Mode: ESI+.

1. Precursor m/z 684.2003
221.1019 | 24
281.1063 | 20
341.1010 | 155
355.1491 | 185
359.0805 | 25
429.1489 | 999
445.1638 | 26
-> Reads as siloxane background ion. This scan alone may not settle the call. RT 61.3 min.

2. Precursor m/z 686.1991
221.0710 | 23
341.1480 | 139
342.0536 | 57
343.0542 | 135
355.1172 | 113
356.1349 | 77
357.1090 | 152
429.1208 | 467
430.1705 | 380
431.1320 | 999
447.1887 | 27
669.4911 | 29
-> Reads as siloxane background ion. This scan alone may not settle the call. RT 61.3 min.

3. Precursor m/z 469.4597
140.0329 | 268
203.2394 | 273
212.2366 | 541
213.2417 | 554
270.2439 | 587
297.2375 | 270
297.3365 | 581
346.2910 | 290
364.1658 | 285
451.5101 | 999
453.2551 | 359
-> Ion formula probably C30H61O3+. This scan alone may not settle the call. RT 61.3 min.

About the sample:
Species: Homo sapiens
Mass spectrometer: LTQ Orbitrap Velos
Preparation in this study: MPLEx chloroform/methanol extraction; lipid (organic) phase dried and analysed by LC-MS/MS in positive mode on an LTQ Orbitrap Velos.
Time: 18 hours
Treatment: MERS-CoV delta35 mutant infection
Method: lipidomics, positive mode
Material: Calu-3 2B4 cells
Study: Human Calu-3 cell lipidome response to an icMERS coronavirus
